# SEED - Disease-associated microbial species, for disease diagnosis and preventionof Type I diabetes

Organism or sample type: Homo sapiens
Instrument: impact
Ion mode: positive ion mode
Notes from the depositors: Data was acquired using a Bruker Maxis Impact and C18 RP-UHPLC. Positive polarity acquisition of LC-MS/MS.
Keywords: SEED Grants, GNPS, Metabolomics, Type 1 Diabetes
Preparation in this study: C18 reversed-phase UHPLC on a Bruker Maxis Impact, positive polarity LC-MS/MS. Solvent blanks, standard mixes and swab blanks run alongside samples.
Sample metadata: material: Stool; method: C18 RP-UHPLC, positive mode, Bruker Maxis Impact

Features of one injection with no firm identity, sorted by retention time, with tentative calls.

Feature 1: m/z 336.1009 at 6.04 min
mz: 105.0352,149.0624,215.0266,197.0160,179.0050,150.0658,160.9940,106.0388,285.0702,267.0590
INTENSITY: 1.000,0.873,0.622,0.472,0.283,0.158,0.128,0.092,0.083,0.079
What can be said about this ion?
Tentative formulas, best first: C15H18N3O4S+ (score 0.74, explains 100%). If right, neutral C15H17N3O4S, [M+H]+. Assuming C15H18N3O4S+: main product ions: 215.0266 C11H7N2OS+, 149.0624 C6H13O2S+.

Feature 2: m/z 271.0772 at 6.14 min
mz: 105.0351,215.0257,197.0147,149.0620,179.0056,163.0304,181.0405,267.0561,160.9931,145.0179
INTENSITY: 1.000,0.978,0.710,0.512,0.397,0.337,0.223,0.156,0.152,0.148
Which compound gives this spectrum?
Tentative formulas, best first: C11H15N2O4S+ (score 0.21, explains 86%).

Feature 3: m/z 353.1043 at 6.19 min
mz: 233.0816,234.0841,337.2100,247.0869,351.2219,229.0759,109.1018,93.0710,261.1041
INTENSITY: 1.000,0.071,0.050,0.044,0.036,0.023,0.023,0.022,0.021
ann: C13H13O4+,-,-,-,-,-,-,-,-
Which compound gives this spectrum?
Ion C18H18NaO6+, likely [M+Na]+ of C18H18O6; structure open. Estimated probability 0.87.
Chance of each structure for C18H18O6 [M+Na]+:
  O=C(OCCOCCOC(=O)c1ccccc1O)c1ccccc1 (in silico), p=22%
  something else, p=78%

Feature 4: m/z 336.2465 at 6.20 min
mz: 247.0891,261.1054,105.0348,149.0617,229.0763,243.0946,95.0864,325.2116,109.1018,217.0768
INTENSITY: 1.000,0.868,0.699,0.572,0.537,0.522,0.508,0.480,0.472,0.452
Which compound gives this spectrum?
Probably not a sample metabolite as such: calcium adduct ion, CaC15H38NO4+. Estimated probability 0.54.

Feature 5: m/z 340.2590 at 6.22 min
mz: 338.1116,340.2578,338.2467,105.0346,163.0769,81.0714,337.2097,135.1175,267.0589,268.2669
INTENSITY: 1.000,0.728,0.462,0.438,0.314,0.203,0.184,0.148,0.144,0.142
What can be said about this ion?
Low-mass fragments fit 135.1175 C10H15+, 81.0714 C6H9+.

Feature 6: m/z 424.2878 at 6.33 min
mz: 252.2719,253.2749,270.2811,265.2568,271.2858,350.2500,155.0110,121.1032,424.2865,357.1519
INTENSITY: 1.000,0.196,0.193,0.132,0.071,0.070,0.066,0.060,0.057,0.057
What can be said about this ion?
Tentative formulas, best first: C24H42NO3S+ (score 0.43, explains 63%); C20H43NO6P+ (score 0.10, explains 72%).

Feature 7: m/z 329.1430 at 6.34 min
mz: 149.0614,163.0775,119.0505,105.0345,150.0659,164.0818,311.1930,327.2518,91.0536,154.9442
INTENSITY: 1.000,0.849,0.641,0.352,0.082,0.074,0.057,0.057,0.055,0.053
ann: C9H9O2+,-,C8H7O+,C7H5O+,-,-,-,-,C7H7+,-
What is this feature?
Tentative composition C19H21O5+. This scan alone may not settle the call. Estimated probability 0.73.
Chance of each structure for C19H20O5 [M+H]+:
  2-(2-benzoyloxyethoxy)ethyl 4-methylbenzoate, Cc1ccc(C(=O)OCCOCCOC(=O)c2ccccc2)cc1, p=38%
  something else, p=62%

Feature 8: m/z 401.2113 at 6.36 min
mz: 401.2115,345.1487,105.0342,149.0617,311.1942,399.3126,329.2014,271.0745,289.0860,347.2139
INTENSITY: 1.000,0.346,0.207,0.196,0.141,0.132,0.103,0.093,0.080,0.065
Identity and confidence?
Neutral losses: C4H8 to 345.1487.

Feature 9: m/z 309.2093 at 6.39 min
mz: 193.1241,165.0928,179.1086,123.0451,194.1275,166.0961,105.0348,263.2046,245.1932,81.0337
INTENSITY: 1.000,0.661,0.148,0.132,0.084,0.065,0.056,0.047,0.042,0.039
ann: C12H17O2+,C10H13O2+,C11H15O2+,C7H7O2+,-,-,C7H5O+,-,C17H25O+,-
Best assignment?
Ion C18H29O4+, likely [M+H]+ of C18H28O4; structure open. This scan alone may not settle the call. Estimated probability 0.73.

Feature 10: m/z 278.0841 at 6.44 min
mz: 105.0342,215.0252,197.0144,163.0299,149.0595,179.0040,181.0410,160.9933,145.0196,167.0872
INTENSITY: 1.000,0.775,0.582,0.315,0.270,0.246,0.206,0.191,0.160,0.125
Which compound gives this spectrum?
Unknown.

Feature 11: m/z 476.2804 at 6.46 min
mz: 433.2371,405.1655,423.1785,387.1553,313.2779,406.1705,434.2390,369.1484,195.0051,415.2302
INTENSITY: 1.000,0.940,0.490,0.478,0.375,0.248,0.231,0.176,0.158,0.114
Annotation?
Likely the lipid LPE 16:0 (C21H44NO7P, [M+Na]+). Some main peaks are unassigned, so the spectrum may be mixed.

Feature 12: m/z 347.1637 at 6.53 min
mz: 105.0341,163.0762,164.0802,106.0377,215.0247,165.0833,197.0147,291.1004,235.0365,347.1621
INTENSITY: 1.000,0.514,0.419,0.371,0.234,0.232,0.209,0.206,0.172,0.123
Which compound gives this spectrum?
Neutral losses: C4H8 to 291.1004. Tentative formulas, best first: C15H27N2O5S+ (score 0.08, explains 81%).

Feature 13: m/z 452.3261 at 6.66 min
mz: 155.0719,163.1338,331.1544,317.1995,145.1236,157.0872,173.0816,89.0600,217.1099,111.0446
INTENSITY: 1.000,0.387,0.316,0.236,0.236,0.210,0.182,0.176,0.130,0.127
ann: C8H11O3+,C8H19O3+,-,-,C8H17O2+,C8H13O3+,C8H13O4+,C4H9O2+,-,C6H7O2+
Best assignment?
Tentatively Bis[2-(2-butoxyethoxy)ethyl] hexandioate, CCCCOCCOCCOC(=O)CCCCC(=O)OCCOCCOCCCC (C22H42O8, [M+NH4]+). Estimated probability 0.51.
Chance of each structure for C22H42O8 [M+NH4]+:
  Bis[2-(2-butoxyethoxy)ethyl] hexandioate, CCCCOCCOCCOC(=O)CCCCC(=O)OCCOCCOCCCC, p=51%
  bis[2-[2-(2-methylpropoxy)ethoxy]ethyl] hexanedioate, CC(C)COCCOCCOC(=O)CCCCC(=O)OCCOCCOCC(C)C, p=7%
  bis[2-(2-butoxyethoxy)ethyl] 3-methylpentanedioate, CCCCOCCOCCOC(=O)CC(C)CC(=O)OCCOCCOCCCC, p=5%
  bis[2-(2-butoxyethoxy)ethyl] 2-propylpropanedioate, CCCCOCCOCCOC(=O)C(CCC)C(=O)OCCOCCOCCCC, p=3%
  something else, p=34%

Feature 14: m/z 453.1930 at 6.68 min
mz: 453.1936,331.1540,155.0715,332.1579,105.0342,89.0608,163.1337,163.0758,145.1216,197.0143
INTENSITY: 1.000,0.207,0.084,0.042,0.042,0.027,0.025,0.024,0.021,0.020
ann: precursor,-,C8H11O3+,-,C7H5O+,-,C8H19O3+,C10H11O2+,C8H17O2+,-
What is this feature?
Tentative composition C24H30NaO7+. This scan alone may not settle the call. Estimated probability 0.69.
Chance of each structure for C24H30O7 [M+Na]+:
  CC(COCCOCCOCC(C)OC(=O)c1ccccc1)OC(=O)c1ccccc1, p=16%
  something else, p=84%

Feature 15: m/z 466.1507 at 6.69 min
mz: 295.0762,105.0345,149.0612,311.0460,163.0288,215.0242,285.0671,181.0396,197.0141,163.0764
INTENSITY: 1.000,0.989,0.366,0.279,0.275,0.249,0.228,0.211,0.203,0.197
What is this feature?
Unknown.

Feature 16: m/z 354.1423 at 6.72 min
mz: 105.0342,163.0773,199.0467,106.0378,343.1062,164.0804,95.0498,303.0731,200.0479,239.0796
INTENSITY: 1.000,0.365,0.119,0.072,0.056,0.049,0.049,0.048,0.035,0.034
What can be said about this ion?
Not annotated.

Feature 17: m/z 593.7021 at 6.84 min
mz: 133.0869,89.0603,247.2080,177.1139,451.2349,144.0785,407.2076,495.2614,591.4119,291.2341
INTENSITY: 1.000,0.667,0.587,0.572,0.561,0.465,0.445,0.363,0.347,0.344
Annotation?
Low-mass fragments fit 89.0603 C4H9O2+. Often a marker: 89.0603 (polyethylene glycol unit); isomers are possible.

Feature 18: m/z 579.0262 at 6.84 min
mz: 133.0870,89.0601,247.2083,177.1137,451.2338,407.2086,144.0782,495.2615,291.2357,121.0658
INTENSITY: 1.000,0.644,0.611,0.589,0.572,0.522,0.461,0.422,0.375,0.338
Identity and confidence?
Low-mass fragments fit 89.0601 C4H9O2+. Often a marker: 89.0601 (polyethylene glycol unit); isomers are possible.

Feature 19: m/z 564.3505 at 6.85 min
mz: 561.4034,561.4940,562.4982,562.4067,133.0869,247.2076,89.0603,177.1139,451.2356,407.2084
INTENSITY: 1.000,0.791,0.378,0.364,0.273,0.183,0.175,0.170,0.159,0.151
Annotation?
Low-mass fragments fit 89.0603 C4H9O2+. Often a marker: 89.0603 (polyethylene glycol unit); isomers are possible.

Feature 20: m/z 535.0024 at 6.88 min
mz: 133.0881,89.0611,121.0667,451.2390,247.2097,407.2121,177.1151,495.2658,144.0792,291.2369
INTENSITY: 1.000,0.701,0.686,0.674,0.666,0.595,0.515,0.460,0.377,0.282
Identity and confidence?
Low-mass fragments fit 89.0611 C4H9O2+. Often a marker: 89.0611 (polyethylene glycol unit); isomers are possible.

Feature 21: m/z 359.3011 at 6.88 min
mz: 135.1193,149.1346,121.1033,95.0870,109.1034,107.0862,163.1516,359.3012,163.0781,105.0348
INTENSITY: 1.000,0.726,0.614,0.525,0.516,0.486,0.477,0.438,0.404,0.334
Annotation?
Low-mass fragments fit 107.0862 C8H11+, 95.0870 C7H11+.

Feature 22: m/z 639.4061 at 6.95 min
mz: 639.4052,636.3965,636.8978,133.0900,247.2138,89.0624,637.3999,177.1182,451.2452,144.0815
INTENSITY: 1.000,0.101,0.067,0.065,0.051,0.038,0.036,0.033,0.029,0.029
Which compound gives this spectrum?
Tentative composition C33H60NaO10+. This ion alone may not settle the call.

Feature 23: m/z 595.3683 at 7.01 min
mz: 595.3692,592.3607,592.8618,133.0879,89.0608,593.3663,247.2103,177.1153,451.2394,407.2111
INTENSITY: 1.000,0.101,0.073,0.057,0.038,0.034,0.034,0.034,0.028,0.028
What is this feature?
Low-mass fragments fit 89.0608 C4H9O2+. Often a marker: 89.0608 (polyethylene glycol unit); isomers are possible.

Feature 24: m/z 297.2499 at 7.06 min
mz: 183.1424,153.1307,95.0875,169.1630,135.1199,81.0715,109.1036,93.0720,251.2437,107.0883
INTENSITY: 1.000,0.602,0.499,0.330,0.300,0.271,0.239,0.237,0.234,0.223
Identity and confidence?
Neutral losses: CH2O2 to 251.2437. Low-mass fragments fit 95.0875 C7H11+, 81.0715 C6H9+.

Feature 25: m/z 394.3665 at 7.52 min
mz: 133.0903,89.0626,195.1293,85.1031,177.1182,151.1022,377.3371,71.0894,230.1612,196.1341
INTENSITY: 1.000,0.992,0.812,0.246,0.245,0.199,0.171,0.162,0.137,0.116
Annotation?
Neutral losses: NH3 to 377.3371. Low-mass fragments fit 85.1031 C6H13+.

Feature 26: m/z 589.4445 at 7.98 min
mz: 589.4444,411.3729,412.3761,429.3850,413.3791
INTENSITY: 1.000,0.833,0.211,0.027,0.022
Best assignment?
Tentative formulas, best first: C31H61N2O8+ (score 0.10, explains 82%).

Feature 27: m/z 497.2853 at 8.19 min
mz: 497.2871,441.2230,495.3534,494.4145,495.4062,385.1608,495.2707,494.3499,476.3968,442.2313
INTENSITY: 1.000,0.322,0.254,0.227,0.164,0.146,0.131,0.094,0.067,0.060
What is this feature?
Neutral losses: C4H8 to 441.2230.

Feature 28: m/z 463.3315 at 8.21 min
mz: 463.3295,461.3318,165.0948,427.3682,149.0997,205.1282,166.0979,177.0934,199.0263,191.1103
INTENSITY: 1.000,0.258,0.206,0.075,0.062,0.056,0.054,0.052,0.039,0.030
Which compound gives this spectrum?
Unknown.

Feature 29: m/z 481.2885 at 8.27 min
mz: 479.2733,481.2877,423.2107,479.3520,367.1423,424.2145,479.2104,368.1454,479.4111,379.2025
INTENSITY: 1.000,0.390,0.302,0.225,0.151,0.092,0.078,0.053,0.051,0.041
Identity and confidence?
Ion C32H37N2O2+, likely [M+H]+ of C32H36N2O2; structure open.

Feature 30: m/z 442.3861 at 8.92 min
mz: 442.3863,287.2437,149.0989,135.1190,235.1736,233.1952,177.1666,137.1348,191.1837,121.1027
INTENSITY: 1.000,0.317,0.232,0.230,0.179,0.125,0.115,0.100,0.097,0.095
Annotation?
Low-mass fragments fit 121.1027 C9H13+.

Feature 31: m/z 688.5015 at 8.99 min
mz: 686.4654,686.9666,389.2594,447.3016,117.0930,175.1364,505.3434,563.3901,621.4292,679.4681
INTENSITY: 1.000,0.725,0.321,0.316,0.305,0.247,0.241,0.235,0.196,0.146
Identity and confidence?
Low-mass fragments fit 117.0930 C6H13O2+.

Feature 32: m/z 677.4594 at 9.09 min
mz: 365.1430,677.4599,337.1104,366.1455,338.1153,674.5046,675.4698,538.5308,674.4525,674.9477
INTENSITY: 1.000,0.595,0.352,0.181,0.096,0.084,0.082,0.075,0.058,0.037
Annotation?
Tentative formulas, best first: C39H65O9+ (score 0.10, explains 61%).

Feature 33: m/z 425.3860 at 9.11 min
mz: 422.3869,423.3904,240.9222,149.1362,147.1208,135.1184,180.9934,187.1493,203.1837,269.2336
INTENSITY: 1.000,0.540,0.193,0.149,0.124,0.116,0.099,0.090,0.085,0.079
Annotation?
Low-mass fragments fit 135.1184 C10H15+.

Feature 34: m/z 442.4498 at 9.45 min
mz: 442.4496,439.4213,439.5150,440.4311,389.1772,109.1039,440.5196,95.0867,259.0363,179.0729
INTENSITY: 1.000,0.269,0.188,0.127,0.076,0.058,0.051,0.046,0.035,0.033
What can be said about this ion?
Low-mass fragments fit 95.0867 C7H11+.
